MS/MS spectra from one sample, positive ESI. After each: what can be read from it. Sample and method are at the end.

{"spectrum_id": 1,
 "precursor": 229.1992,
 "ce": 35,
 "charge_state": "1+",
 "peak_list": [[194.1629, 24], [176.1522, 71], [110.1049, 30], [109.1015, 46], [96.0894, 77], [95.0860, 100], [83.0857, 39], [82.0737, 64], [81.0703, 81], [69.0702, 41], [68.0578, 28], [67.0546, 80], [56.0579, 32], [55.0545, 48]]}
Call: Ion formula C13H26NO2+; adduct and structure open. The selected precursor is its M+1 isotope peak. Confidence 0.98. Retention time: 557 s.

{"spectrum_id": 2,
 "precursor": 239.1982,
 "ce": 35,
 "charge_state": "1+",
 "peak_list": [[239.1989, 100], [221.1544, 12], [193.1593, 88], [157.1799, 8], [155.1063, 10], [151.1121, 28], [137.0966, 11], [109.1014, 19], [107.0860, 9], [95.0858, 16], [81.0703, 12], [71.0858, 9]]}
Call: Low-mass fragments fit 71.0858 C5H11+. Retention time: 558 s.

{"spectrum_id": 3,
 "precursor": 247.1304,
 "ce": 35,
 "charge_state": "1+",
 "peak_list": [[247.1316, 100, "C13H20NaO3+ (precursor)"], [176.9387, 8], [118.0764, 9], [95.0859, 10, "C7H11+"], [84.9306, 9]]}
Call: Best ion formula, uncertain: C13H20NaO3+. Confidence 0.52. Retention time: 559 s.
Possible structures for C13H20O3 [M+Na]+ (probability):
  Furfuryl octanoate, CCCCCCCC(=O)OCc1ccco1, p=26%
  not listed, p=74%

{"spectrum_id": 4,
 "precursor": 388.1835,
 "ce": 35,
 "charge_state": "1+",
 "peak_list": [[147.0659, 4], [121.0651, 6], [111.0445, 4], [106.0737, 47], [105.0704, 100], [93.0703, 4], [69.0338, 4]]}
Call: Likely formula C22H26O6 ([M+H]+, ion C22H27O6+). The selected precursor is its M+1 isotope peak. Confidence 0.86. Retention time: 561 s.

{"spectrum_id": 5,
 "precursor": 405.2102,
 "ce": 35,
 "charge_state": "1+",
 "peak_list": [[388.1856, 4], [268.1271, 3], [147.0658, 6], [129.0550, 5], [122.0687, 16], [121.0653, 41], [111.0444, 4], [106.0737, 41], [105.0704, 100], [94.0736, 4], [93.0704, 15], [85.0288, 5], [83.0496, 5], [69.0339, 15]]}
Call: Likely formula C22H26O6 ([M+NH4]+, ion C22H30NO6+). The selected precursor is its M+1 isotope peak. Confidence 0.91. Retention time: 560 s.

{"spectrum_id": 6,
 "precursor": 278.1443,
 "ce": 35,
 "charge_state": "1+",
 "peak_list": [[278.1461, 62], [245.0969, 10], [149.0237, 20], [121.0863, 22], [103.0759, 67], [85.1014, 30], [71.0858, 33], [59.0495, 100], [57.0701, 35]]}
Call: Low-mass fragments fit 121.0863 C5H13O3+, 103.0759 C5H11O2+, 85.1014 C6H13+, 71.0858 C5H11+, 59.0495 C3H7O+, 57.0701 C4H9+. Retention time: 559 s.

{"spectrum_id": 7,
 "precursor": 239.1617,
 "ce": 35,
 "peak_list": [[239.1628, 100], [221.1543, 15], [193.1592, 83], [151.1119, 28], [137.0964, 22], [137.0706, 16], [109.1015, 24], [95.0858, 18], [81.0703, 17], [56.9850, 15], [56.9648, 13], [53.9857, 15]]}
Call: Unknown. The spectrum may be mixed. Retention time: 557 s.

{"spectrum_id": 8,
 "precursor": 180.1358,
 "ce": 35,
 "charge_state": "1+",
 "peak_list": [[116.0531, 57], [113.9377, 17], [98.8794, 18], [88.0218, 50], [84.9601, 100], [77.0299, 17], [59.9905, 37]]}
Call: Ion formula C9H19NNaO+; adduct and structure open. This ion alone may not settle the call. Much of the strong signal is not assigned to this ion. Retention time: 558 s.

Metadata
Species: Vibrio cholerae
MS platform: Thermo Fusion Orbitrap
Study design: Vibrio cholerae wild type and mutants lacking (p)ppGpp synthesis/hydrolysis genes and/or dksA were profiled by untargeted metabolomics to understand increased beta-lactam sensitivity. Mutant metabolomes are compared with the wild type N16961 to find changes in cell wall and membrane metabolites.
Sample: method: rp pos; material: bacterial cells; strain: N16961 background; factor: mutanat; sample source: Bacterial origin
Title: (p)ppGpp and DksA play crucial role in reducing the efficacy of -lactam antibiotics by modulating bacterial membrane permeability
